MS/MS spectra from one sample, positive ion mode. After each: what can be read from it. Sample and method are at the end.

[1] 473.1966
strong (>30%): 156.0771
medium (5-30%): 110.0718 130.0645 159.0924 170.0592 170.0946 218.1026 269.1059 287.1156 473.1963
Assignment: Likely CSCCC(NC(=O)C(N)Cc1c[nH]c2ccccc12)C(=O)NC(Cc1cnc[nH]1)C(=O)O or a close isomer (C22H28N6O4S, [M+H]+). Likely class: Carboxylic acids and derivatives. Eluted at 1.3 min.
Possible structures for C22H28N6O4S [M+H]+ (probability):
  CSCCC(NC(=O)C(N)Cc1c[nH]c2ccccc12)C(=O)NC(Cc1cnc[nH]1)C(=O)O (70%)
  not listed (30%)
Peak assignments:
  m/z 110.0718 C5H8N3+
  m/z 130.0645 C9H8N+
  m/z 156.0771 C6H10N3O2+
  m/z 218.1026 C10H12N5O+
  m/z 287.1156 C16H17NO4+•
  m/z 473.1963 C22H29N6O4S+ precursor

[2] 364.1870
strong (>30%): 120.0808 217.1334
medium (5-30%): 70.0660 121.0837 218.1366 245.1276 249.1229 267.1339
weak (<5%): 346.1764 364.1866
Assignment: [M+H]+ of C18H25N3O5; a weak lead is Pro-Phe-Thr, CC(O)C(NC(=O)C(Cc1ccccc1)NC(=O)C1CCCN1)C(=O)O or something close to it. Eluted at 1.3 min.
Possible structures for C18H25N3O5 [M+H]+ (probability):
  Pro-Phe-Thr, CC(O)C(NC(=O)C(Cc1ccccc1)NC(=O)C1CCCN1)C(=O)O (38%)
  not listed (62%)
Peak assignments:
  m/z 120.0808 C8H10N+
  m/z 217.1334 C13H17N2O+
  m/z 245.1276 C14H17N2O2+
  m/z 249.1229 C13H17N2O3+
  m/z 267.1339 C13H19N2O4+ (C5H7NO lost)
  m/z 364.1866 C18H26N3O5+ precursor

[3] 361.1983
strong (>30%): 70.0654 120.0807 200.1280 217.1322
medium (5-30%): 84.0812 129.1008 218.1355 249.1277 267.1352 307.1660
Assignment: Small ions: 120.0807 C8H10N+, 70.0654 C4H8N+. No formula scored well. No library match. Eluted at 1.3 min.

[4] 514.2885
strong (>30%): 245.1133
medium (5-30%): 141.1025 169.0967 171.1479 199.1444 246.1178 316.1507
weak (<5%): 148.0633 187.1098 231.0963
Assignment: Small ions: 169.0967 C8H13N2O2+, 141.1025 C7H13N2O+. No formula scored well. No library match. Eluted at 1.4 min.

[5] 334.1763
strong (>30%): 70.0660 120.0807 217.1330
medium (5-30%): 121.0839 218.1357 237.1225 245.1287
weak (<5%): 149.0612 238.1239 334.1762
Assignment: [M+H]+ of C17H23N3O4; a weak lead is Pro-Phe-Ala, CC(NC(=O)C(Cc1ccccc1)NC(=O)C1CCCN1)C(=O)O or something close to it. Eluted at 1.4 min.
Possible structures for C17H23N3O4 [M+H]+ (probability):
  Pro-Phe-Ala, CC(NC(=O)C(Cc1ccccc1)NC(=O)C1CCCN1)C(=O)O (39%)
  not listed (61%)
Peak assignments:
  m/z 120.0807 C8H10N+
  m/z 217.1330 C13H17N2O+
  m/z 237.1225 C12H17N2O3+ (C5H7NO lost)
  m/z 245.1287 C14H17N2O2+ (C3H7NO2 lost)
  m/z 334.1762 C17H24N3O4+ precursor

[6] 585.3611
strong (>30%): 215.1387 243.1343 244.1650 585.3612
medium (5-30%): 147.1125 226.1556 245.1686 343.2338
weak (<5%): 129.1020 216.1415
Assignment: [M+H]+ of C27H48N6O8; a weak lead is CCC(C)C(NC(=O)C(N)CCC(=O)O)C(=O)NC(C(=O)N1CCCC1C(=O)NC(CCCCN)C(=O)O)C(C)C or something close to it. Likely class: Polypeptides. Eluted at 1.4 min.
Possible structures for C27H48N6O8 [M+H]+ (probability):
  CCC(C)C(NC(=O)C(N)CCC(=O)O)C(=O)NC(C(=O)N1CCCC1C(=O)NC(CCCCN)C(=O)O)C(C)C (21%)
  not listed (79%)
Peak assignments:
  m/z 129.1020 C6H13N2O+
  m/z 147.1125 C6H15N2O2+
  m/z 215.1387 C10H19N2O3+
  m/z 244.1650 C11H22N3O3+
  m/z 343.2338 C16H31N4O4+
  m/z 585.3612 C27H49N6O8+ precursor

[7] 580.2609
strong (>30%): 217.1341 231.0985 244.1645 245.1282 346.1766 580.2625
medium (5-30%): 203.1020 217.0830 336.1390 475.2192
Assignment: No formula scored well. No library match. Eluted at 1.5 min.

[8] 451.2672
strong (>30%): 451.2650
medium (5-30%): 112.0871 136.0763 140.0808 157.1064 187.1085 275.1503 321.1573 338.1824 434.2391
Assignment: [M+H]+ of C21H34N6O5; a weak lead is Arg-Tyr-Ile, CCC(C)C(NC(=O)C(Cc1ccc(O)cc1)NC(=O)C(N)CCCN=C(N)N)C(=O)O or something close to it. Likely class: Polypeptides. Eluted at 1.5 min.
Peak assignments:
  m/z 112.0871 C5H10N3+
  m/z 136.0763 C8H10NO+
  m/z 140.0808 C6H10N3O+
  m/z 275.1503 C14H19N4O2+
  m/z 338.1824 C15H24N5O4+
  m/z 434.2391 C21H32N5O5+ (NH3 lost)
  m/z 451.2650 C21H35N6O5+ precursor

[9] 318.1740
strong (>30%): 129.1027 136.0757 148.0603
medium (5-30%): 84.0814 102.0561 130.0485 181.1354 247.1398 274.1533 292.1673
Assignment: Small ions: 148.0603 C5H10NO4+. No formula scored well. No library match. Eluted at 1.5 min.

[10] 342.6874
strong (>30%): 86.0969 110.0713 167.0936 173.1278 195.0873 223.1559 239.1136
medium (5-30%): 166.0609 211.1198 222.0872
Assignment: Small ions: 110.0713 C5H8N3+. No formula scored well. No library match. Eluted at 1.6 min.

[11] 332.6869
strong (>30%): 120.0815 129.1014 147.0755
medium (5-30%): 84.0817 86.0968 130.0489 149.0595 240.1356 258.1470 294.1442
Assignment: Small ions: 86.0968 C5H12N+. No formula scored well. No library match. Eluted at 1.6 min.

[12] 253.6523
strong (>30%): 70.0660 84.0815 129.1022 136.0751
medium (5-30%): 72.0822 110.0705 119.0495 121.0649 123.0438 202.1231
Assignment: No formula scored well. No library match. Eluted at 1.6 min.

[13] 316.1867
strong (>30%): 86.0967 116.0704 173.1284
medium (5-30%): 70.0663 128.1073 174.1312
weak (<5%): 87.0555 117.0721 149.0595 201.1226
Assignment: Ion C14H26N3O5+, likely [M+H]+ of C14H25N3O5; structure open. Likely class: Carboxylic acids and derivatives. Eluted at 1.7 min.
Possible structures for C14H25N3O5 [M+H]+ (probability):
  Ser-Ile-Pro, CCC(C)C(NC(=O)C(N)CO)C(=O)N1CCCC1C(=O)O (22%)
  Ser-Leu-Pro, CC(C)CC(NC(=O)C(N)CO)C(=O)N1CCCC1C(=O)O (17%)
  not listed (61%)
Peak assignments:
  m/z 86.0967 C5H12N+
  m/z 116.0704 C5H10NO2+
  m/z 128.1073 C7H14NO+
  m/z 173.1284 C8H17N2O2+
  m/z 201.1226 C9H17N2O3+

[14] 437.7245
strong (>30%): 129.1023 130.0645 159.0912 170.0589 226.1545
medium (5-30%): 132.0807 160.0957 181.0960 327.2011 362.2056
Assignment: Small ions: 159.0912 C10H11N2+, 132.0807 C9H10N+, 130.0645 C9H8N+, 129.1023 C6H13N2O+. No formula scored well. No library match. Eluted at 1.7 min.

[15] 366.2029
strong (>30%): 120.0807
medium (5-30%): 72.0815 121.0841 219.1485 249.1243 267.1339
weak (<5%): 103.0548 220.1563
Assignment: [M+H]+ of C18H27N3O5; a weak lead is Thr-Phe-Val, CC(C)C(NC(=O)C(Cc1ccccc1)NC(=O)C(N)C(C)O)C(=O)O or something close to it. Eluted at 1.7 min.
Peak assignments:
  m/z 72.0815 C4H10N+
  m/z 120.0807 C8H10N+
  m/z 219.1485 C13H19N2O+
  m/z 267.1339 C13H19N2O4+ (C5H9NO lost)

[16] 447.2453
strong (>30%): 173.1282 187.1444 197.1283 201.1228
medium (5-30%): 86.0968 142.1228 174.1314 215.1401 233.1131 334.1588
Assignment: Tentative composition C19H35N4O8+. The call may need more than this one scan. Eluted at 1.8 min.
Peak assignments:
  m/z 86.0968 C5H12N+
  m/z 142.1228 C8H16NO+
  m/z 173.1282 C8H17N2O2+
  m/z 187.1444 C9H19N2O2+
  m/z 197.1283 C10H17N2O2+
  m/z 201.1228 C9H17N2O3+
  m/z 233.1131 C9H17N2O5+

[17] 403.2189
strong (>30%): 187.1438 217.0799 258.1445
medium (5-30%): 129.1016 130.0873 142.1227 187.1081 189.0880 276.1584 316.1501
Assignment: Small ions: 142.1227 C8H16NO+, 129.1016 C6H13N2O+. No formula scored well. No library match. Eluted at 2.1 min.

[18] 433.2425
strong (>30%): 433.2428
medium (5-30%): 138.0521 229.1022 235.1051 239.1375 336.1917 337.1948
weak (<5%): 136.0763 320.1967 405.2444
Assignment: [M+Na]+ of C20H34N4O5; a weak lead is CC(C)C(N)C(=O)NC(C(=O)N1CCCC1C(=O)N1CCCC1C(=O)O)C(C)C or something close to it. Likely class: Polypeptides. Eluted at 2.1 min.
Possible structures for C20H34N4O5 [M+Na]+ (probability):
  CC(C)C(N)C(=O)NC(C(=O)N1CCCC1C(=O)N1CCCC1C(=O)O)C(C)C (63%)
  not listed (37%)
Peak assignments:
  m/z 136.0763 C8H10NO+
  m/z 138.0521 C5H9NNaO2+
  m/z 235.1051 C10H16N2NaO3+
  m/z 320.1967 C17H26N3O3+
  m/z 336.1917 C17H26N3O4+ (C3H8NNaO lost)
  m/z 433.2428 C20H34N4NaO5+ precursor

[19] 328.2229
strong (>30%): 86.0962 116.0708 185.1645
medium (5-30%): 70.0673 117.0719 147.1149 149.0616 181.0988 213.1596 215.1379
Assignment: [M+H]+ of C16H29N3O4; a weak lead is Leu-Val-Pro, CC(C)CC(N)C(=O)NC(C(=O)N1CCCC1C(=O)O)C(C)C or something close to it. Likely class: Carboxylic acids and derivatives. Eluted at 2.2 min.
Possible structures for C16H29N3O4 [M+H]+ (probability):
  Ile-Val-Pro, CCC(C)C(N)C(=O)NC(C(=O)N1CCCC1C(=O)O)C(C)C (10%)
  Val-Ile-Pro, CCC(C)C(NC(=O)C(N)C(C)C)C(=O)N1CCCC1C(=O)O (8%)
  Leu-Val-Pro, CC(C)CC(N)C(=O)NC(C(=O)N1CCCC1C(=O)O)C(C)C (6%)
  Val-Leu-Pro, CC(C)CC(NC(=O)C(N)C(C)C)C(=O)N1CCCC1C(=O)O (4%)
  not listed (72%)
Peak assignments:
  m/z 86.0962 C5H12N+
  m/z 116.0708 C5H10NO2+
  m/z 185.1645 C10H21N2O+
  m/z 213.1596 C11H21N2O2+
  m/z 215.1379 C10H19N2O3+

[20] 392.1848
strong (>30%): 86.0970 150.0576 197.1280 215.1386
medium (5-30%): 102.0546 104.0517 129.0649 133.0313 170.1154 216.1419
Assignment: [M+H]+ of C16H29N3O6S; a weak lead is Ile-Glu-Met, CCC(C)C(N)C(=O)NC(CCC(=O)O)C(=O)NC(CCSC)C(=O)O or something close to it. Likely class: Polypeptides. Eluted at 2.2 min.
Peak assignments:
  m/z 86.0970 C5H12N+
  m/z 102.0546 C4H8NO2+
  m/z 104.0517 C4H10NS+
  m/z 129.0649 C5H9N2O2+
  m/z 133.0313 C5H9O2S+
  m/z 150.0576 C5H12NO2S+
  m/z 197.1280 C10H17N2O2+
  m/z 215.1386 C10H19N2O3+

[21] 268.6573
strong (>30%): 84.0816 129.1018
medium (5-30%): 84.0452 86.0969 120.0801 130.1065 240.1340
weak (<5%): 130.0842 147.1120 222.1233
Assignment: No formula scored well. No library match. Eluted at 2.3 min.

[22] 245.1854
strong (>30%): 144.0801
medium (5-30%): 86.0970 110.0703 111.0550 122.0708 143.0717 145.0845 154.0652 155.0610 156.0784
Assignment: No formula scored well. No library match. Eluted at 2.3 min.

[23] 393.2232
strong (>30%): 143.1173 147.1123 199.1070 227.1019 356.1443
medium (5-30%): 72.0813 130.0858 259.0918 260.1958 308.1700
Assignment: Small ions: 147.1123 C6H15N2O2+, 143.1173 C7H15N2O+, 130.0858 C6H12NO2+. No formula scored well. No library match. Eluted at 2.3 min.

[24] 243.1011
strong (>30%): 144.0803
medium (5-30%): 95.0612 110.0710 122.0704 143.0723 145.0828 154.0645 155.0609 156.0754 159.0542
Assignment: Small ions: 110.0710 C5H8N3+. No formula scored well. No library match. Eluted at 2.4 min.

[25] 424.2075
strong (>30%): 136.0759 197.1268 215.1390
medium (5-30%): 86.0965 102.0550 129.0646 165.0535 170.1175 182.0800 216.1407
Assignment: [M+H]+ of C20H29N3O7; a weak lead is Glu-Leu-Tyr, CC(C)CC(NC(=O)C(N)CCC(=O)O)C(=O)NC(Cc1ccc(O)cc1)C(=O)O or something close to it. Likely class: Polypeptides. Eluted at 2.4 min.
Possible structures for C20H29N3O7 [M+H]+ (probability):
  Glu-Leu-Tyr, CC(C)CC(NC(=O)C(N)CCC(=O)O)C(=O)NC(Cc1ccc(O)cc1)C(=O)O (8%)
  Glu-Ile-Tyr, CCC(C)C(NC(=O)C(N)CCC(=O)O)C(=O)NC(Cc1ccc(O)cc1)C(=O)O (5%)
  not listed (87%)
Peak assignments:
  m/z 86.0965 C5H12N+
  m/z 102.0550 C4H8NO2+
  m/z 136.0759 C8H10NO+
  m/z 165.0535 C9H9O3+
  m/z 170.1175 C9H16NO2+
  m/z 182.0800 C9H12NO3+
  m/z 215.1390 C10H19N2O3+

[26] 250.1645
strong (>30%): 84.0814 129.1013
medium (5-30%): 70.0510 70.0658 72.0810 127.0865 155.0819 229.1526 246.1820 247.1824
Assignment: Small ions: 127.0865 C6H11N2O+, 72.0810 C4H10N+. No formula scored well. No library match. Eluted at 2.5 min.

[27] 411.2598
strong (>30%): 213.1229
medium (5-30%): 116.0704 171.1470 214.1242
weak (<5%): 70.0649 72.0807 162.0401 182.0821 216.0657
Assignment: [M+H]+ of C20H34N4O5; a weak lead is CC(C)C(N)C(=O)NC(C(=O)N1CCCC1C(=O)N1CCCC1C(=O)O)C(C)C or something close to it. Eluted at 2.5 min.
Possible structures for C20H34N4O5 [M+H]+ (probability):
  CC(C)C(N)C(=O)NC(C(=O)N1CCCC1C(=O)N1CCCC1C(=O)O)C(C)C (44%)
  not listed (56%)
Peak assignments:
  m/z 70.0649 C4H8N+
  m/z 72.0807 C4H10N+
  m/z 116.0704 C5H10NO2+
  m/z 213.1229 C10H17N2O3+

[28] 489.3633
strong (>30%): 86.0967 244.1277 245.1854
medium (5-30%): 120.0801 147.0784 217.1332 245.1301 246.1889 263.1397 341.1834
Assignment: The ion at 245.1854 would be the monomer if this is a proton-bound dimer. Small ions: 120.0801 C8H10N+, 86.0967 C5H12N+. No formula scored well. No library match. Eluted at 2.6 min.

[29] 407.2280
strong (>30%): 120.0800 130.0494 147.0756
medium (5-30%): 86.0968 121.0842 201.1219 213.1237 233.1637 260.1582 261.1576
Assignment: [M+H]+ of C20H30N4O5; a weak lead is Phe-Leu-Gln, CC(C)CC(NC(=O)C(N)Cc1ccccc1)C(=O)NC(CCC(N)=O)C(=O)O or something close to it. Eluted at 2.7 min.
Possible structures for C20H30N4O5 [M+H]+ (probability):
  Phe-Leu-Gln, CC(C)CC(NC(=O)C(N)Cc1ccccc1)C(=O)NC(CCC(N)=O)C(=O)O (41%)
  Phe-Ile-Gln, CCC(C)C(NC(=O)C(N)Cc1ccccc1)C(=O)NC(CCC(N)=O)C(=O)O (8%)
  not listed (51%)
Peak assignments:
  m/z 86.0968 C5H12N+
  m/z 120.0800 C8H10N+
  m/z 130.0494 C5H8NO3+
  m/z 147.0756 C5H11N2O3+
  m/z 213.1237 C10H17N2O3+
  m/z 233.1637 C14H21N2O+

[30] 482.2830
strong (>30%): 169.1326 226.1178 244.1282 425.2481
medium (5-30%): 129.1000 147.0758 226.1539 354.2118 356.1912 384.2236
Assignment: Small ions: 147.0758 C5H11N2O3+. No formula scored well. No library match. Eluted at 2.7 min.

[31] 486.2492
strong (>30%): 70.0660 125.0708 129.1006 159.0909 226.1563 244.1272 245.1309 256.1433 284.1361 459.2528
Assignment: Small ions: 159.0909 C10H11N2+, 125.0708 C6H9N2O+. No formula scored well. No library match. Eluted at 2.7 min.

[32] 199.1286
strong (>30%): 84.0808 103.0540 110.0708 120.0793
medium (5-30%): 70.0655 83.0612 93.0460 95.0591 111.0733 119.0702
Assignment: Small ions: 119.0702 C5H11O3+, 110.0708 C5H8N3+, 70.0655 C4H8N+. No formula scored well. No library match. Eluted at 2.7 min.

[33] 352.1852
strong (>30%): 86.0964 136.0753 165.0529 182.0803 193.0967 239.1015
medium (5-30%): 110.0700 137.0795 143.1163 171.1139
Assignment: [M+H]+ of C17H25N3O5; a weak lead is Leu-Gly-Tyr, CC(C)CC(N)C(=O)NCC(=O)NC(Cc1ccc(O)cc1)C(=O)O or something close to it. Likely class: Polypeptides. Eluted at 2.8 min.
Possible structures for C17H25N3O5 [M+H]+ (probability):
  Leu-Gly-Tyr, CC(C)CC(N)C(=O)NCC(=O)NC(Cc1ccc(O)cc1)C(=O)O (51%)
  Ile-Gly-Tyr, CCC(C)C(N)C(=O)NCC(=O)NC(Cc1ccc(O)cc1)C(=O)O (7%)
  Gly-Leu-Tyr, CC(C)CC(NC(=O)CN)C(=O)NC(Cc1ccc(O)cc1)C(=O)O (4%)
  not listed (38%)
Peak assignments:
  m/z 86.0964 C5H12N+
  m/z 136.0753 C8H10NO+
  m/z 165.0529 C7H7N3O2+•
  m/z 182.0803 C9H12NO3+
  m/z 193.0967 C10H13N2O2+
  m/z 239.1015 C11H15N2O4+

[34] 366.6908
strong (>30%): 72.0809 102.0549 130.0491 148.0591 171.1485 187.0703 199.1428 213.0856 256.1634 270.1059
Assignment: Small ions: 130.0491 C5H8NO3+, 102.0549 C4H8NO2+, 72.0809 C4H10N+. No formula scored well. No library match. Eluted at 2.8 min.

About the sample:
Source given for the study: food fermentation metagenome
Mass spectrometer: maXis
Preparation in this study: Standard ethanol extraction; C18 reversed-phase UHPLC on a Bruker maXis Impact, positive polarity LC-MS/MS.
Material: natural cheese
Food category: Cheese_goat_semi_hard_or_soft
Method: C18 RP-UHPLC, positive, maXis Impact
Extract: ethanol
Project: GFOP - Food - Plate7 cheese
Accession: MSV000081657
